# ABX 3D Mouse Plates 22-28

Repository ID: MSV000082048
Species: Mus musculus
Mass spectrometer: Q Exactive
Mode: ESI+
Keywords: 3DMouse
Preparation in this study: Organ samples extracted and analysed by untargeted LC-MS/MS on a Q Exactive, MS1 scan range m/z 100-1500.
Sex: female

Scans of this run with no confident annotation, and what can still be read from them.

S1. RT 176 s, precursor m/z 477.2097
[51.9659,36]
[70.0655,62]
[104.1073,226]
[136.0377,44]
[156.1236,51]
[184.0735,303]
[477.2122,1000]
Small ions: 104.1073 C5H14NO+, 70.0655 C4H8N+. Commonly read as 104.1073 (choline), 70.0655 (proline immonium), though other structures fit.

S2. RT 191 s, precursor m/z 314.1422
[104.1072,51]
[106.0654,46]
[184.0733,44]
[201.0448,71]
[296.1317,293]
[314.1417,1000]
Tentative composition C15H24NO4S+.
Peak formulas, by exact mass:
104.1072 = C5H14NO+
106.0654 = C7H8N+
184.0733 = C9H12O4+•
201.0448 = C8H11NO3S+•
296.1317 = C15H22NO3S+ (loss of H2O)
314.1417 = precursor

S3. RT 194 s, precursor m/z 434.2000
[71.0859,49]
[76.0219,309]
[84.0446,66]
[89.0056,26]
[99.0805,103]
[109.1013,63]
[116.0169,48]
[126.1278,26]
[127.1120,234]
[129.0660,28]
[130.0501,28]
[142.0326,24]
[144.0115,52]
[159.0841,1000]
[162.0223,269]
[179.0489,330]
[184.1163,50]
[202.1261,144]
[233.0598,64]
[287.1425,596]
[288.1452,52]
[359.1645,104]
Tentative formulas, best first: C23H32NO5S+ (score 0.78, explains 90%). If C23H32NO5S+: main product ions: 287.1425 C21H19O+, 233.0598 C16H9O2+, 202.1261 C10H20NOS+, 184.1163 C10H18NS+, 179.0489 C13H7O+, 162.0223 C5H8NO3S+, 159.0841 C8H15OS+, 144.0115 C5H6NO2S+, 127.1120 C8H15O+, 116.0169 C4H6NOS+, 109.1013 C8H13+, 99.0805 C6H11O+, 84.0446 C4H6NO+, 76.0219 C2H6NS+, 71.0859 C5H11+.

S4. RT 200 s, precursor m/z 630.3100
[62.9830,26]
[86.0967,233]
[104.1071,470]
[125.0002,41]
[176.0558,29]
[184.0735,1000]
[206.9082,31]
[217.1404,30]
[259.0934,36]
Tentative formulas, best first: C23H53NO16P+ (score 0.85, explains 84%). If C23H53NO16P+: peaks explained: 184.0735 C5H15NO4P+, 125.0002 C2H6O4P+, 104.1071 C5H14NO+, 86.0967 C5H12N+.

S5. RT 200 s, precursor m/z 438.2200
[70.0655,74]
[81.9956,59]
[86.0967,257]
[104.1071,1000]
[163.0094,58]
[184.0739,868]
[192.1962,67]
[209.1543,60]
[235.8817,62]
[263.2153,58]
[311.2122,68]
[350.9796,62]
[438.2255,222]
Small ions: 104.1071 C5H14NO+, 86.0967 C5H12N+, 70.0655 C4H8N+. Commonly read as 104.1071 (choline), though other structures fit.

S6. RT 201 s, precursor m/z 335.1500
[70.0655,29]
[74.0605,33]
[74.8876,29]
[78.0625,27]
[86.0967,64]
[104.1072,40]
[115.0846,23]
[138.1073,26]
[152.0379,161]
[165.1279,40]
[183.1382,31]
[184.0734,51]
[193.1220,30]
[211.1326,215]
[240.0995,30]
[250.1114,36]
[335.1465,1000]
Small ions: 165.1279 C11H17O+, 104.1072 C5H14NO+, 86.0967 C5H12N+, 74.0605 C3H8NO+, 70.0655 C4H8N+. Commonly read as 104.1072 (choline), though other structures fit.

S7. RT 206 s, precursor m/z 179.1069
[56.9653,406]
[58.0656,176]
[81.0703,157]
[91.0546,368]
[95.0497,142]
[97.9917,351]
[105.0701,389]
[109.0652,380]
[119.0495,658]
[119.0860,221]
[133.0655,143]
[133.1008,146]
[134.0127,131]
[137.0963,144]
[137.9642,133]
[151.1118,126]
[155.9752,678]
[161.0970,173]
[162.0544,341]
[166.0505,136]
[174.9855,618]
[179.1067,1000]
Composition C11H15O2+; not identified further.
Peak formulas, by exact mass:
81.0703 = C6H9+ (loss of C5H6O2)
91.0546 = C7H7+ (loss of C4H8O2)
95.0497 = C6H7O+ (loss of C5H8O)
105.0701 = C8H9+ (loss of C3H6O2)
109.0652 = C7H9O+ (loss of C4H6O)
119.0495 = C8H7O+ (loss of C3H8O)
119.0860 = C9H11+ (loss of C2H4O2)
133.0655 = C9H9O+ (loss of C2H6O)
133.1008 = C10H13+ (loss of CH2O2)
137.0963 = C9H13O+ (loss of C2H2O)
151.1118 = C10H15O+ (loss of CO)
161.0970 = C11H13O+ (loss of H2O)
179.1067 = precursor

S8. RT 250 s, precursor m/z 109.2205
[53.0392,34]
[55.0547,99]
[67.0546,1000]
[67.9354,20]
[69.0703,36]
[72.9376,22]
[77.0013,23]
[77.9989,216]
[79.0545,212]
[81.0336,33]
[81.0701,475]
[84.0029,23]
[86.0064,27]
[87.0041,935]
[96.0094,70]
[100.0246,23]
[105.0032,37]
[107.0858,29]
No confident match or formula.

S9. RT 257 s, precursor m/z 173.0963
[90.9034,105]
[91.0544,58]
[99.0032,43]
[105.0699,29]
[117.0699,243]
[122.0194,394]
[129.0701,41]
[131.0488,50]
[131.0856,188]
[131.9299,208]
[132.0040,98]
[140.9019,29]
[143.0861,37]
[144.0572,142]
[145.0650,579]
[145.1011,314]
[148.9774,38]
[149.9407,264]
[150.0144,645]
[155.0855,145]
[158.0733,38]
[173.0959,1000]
Composition C12H13O+; not identified further.

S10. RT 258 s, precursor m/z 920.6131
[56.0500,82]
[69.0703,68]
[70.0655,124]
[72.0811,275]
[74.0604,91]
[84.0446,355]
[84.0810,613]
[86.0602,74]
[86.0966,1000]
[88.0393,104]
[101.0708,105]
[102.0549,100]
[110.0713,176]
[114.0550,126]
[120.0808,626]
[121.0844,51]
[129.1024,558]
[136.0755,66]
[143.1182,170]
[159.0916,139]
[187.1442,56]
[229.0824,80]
Small ions: 159.0916 C10H11N2+, 143.1182 C7H15N2O+, 129.1024 C6H13N2O+, 120.0808 C8H10N+, 114.0550 C5H8NO2+, 110.0713 C5H8N3+, 102.0549 C4H8NO2+, 101.0708 C4H9N2O+, 88.0393 C3H6NO2+, 86.0966 C5H12N+, 86.0602 C4H8NO+, 84.0810 C5H10N+, 84.0446 C4H6NO+, 74.0604 C3H8NO+, 72.0811 C4H10N+, 70.0655 C4H8N+, 69.0703 C5H9+, 56.0500 C3H6N+. Commonly read as 120.0808 (phenylalanine immonium), 110.0713 (histidine immonium), 86.0966 (leucine or isoleucine immonium), though other structures fit.

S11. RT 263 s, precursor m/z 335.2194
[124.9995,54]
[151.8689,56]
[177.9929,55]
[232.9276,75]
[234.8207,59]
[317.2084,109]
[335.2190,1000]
Tentative composition C18H32NaO4+.

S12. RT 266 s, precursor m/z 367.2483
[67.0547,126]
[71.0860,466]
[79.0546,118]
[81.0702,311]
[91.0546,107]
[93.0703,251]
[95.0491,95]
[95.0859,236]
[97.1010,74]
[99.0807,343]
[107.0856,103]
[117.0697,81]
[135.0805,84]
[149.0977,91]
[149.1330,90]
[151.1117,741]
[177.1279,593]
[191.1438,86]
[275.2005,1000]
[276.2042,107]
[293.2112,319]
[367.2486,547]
Likely formula C21H34O5 ([M+H]+, ion C21H35O5+).
Peak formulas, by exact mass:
67.0547 = C5H7+
71.0860 = C5H11+
79.0546 = C6H7+
81.0702 = C6H9+
91.0546 = C7H7+
93.0703 = C7H9+
95.0491 = C6H7O+
95.0859 = C7H11+
97.1010 = C7H13+
99.0807 = C6H11O+
107.0856 = C8H11+
117.0697 = C9H9+
135.0805 = C9H11O+
149.1330 = C11H17+
151.1117 = C10H15O+
177.1279 = C12H17O+
191.1438 = C13H19O+
275.2005 = C18H27O2+ (loss of C3H8O3)
293.2112 = C18H29O3+ (loss of C3H6O2)
367.2486 = precursor

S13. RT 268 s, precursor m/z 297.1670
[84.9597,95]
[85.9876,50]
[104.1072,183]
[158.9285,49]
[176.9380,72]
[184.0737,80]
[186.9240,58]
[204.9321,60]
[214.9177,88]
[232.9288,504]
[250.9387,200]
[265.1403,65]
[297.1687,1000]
Reads as inorganic or metal-containing ion. A better scan would help confirm this.

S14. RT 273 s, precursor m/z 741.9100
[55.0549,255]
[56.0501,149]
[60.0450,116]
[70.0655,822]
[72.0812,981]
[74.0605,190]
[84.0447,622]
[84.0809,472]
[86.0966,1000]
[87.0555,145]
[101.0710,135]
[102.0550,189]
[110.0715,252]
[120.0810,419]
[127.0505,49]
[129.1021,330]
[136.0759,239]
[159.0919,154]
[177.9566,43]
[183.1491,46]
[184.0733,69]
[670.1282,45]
Small ions: 159.0919 C10H11N2+, 136.0759 C8H10NO+, 120.0810 C8H10N+, 110.0715 C5H8N3+, 102.0550 C4H8NO2+, 101.0710 C4H9N2O+, 87.0555 C3H7N2O+, 86.0966 C5H12N+, 84.0809 C5H10N+, 84.0447 C4H6NO+, 74.0605 C3H8NO+, 72.0812 C4H10N+, 70.0655 C4H8N+, 60.0450 C2H6NO+, 56.0501 C3H6N+, 55.0549 C4H7+. Commonly read as 159.0919 (tryptophan immonium), 136.0759 (tyrosine immonium), 120.0810 (phenylalanine immonium), though other structures fit.

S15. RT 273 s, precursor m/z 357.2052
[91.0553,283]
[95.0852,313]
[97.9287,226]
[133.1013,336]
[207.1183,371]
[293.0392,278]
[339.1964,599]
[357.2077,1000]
Tentative composition C22H29O4+.
Peak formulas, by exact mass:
91.0553 = C7H7+
95.0852 = C7H11+
133.1013 = C10H13+
339.1964 = C22H27O3+ (loss of H2O)
357.2077 = precursor
Possible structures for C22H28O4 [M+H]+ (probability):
Oc1ccc(C2CCCC3(C2)OOC2(O3)C3CC4CC(C3)CC2C4)cc1, p=10%
Oc1ccccc1C1CCC2(CC1)OOC1(O2)C2CC3CC(C2)CC1C3, p=6%
Oc1cccc(C2CCCC3(C2)OOC2(O3)C3CC4CC(C3)CC2C4)c1, p=4%
none of these, p=80%

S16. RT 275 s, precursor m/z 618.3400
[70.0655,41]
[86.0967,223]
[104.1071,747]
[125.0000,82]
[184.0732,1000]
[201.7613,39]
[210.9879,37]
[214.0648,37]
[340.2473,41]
Tentative composition C30H53NO10P+. This ion alone may not settle the call.
Peak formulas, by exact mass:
70.0655 = C4H8N+
86.0967 = C5H12N+
104.1071 = C5H14NO+
125.0000 = C2H6O4P+
184.0732 = C5H15NO4P+
340.2473 = C19H34NO4+

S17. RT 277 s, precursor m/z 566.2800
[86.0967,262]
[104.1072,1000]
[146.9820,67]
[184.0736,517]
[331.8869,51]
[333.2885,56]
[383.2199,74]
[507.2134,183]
Small ions: 104.1072 C5H14NO+, 86.0967 C5H12N+. Commonly read as 104.1072 (choline), though other structures fit.

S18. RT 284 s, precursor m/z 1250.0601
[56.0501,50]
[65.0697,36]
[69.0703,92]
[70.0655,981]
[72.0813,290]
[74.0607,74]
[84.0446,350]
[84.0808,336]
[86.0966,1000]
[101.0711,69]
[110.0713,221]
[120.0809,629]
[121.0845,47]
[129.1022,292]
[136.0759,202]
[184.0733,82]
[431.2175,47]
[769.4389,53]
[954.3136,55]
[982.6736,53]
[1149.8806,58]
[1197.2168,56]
Small ions: 136.0759 C8H10NO+, 129.1022 C6H13N2O+, 120.0809 C8H10N+, 110.0713 C5H8N3+, 101.0711 C4H9N2O+, 86.0966 C5H12N+, 84.0808 C5H10N+, 84.0446 C4H6NO+, 74.0607 C3H8NO+, 72.0813 C4H10N+, 70.0655 C4H8N+, 69.0703 C5H9+. Commonly read as 136.0759 (tyrosine immonium), 120.0809 (phenylalanine immonium), 110.0713 (histidine immonium), though other structures fit.

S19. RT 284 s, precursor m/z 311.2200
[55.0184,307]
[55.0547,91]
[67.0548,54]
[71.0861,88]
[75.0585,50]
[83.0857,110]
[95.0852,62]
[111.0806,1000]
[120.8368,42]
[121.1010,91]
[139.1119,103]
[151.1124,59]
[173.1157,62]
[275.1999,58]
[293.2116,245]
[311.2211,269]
Tentative formulas, best first: C16H32NaO4+ (score 0.09, explains 73%). Small ions: 139.1119 C9H15O+, 121.1010 C9H13+, 111.0806 C7H11O+, 95.0852 C7H11+, 83.0857 C6H11+, 71.0861 C5H11+, 67.0548 C5H7+, 55.0547 C4H7+, 55.0184 C3H3O+.

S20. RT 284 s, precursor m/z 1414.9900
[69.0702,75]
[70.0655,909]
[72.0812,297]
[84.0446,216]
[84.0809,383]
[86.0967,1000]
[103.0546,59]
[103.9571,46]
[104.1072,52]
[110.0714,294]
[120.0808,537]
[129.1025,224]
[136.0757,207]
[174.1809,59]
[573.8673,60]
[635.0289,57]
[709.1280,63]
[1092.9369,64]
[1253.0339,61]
Small ions: 136.0757 C8H10NO+, 129.1025 C6H13N2O+, 120.0808 C8H10N+, 110.0714 C5H8N3+, 104.1072 C5H14NO+, 103.0546 C8H7+, 86.0967 C5H12N+, 84.0809 C5H10N+, 84.0446 C4H6NO+, 72.0812 C4H10N+, 70.0655 C4H8N+, 69.0702 C5H9+. Commonly read as 136.0757 (tyrosine immonium), 120.0808 (phenylalanine immonium), 110.0714 (histidine immonium), though other structures fit.

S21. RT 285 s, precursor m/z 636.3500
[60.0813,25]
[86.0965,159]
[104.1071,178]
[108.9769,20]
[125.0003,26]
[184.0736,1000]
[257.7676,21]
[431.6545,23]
Tentative composition C30H55NO11P+.
Peak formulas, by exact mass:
86.0965 = C5H12N+
104.1071 = C5H14NO+
184.0736 = C5H15NO4P+

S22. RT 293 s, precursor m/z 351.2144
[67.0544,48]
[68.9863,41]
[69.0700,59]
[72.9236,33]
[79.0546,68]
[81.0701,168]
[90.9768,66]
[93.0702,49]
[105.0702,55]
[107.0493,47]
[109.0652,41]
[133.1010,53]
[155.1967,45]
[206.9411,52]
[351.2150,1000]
Likely formula C18H32O5 ([M+Na]+, ion C18H32NaO5+). A better scan would help confirm this.
Peak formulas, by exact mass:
67.0544 = C5H7+
69.0700 = C5H9+
79.0546 = C6H7+
81.0701 = C6H9+
93.0702 = C7H9+
105.0702 = C8H9+
107.0493 = C7H7O+
109.0652 = C7H9O+
133.1010 = C10H13+
351.2150 = precursor
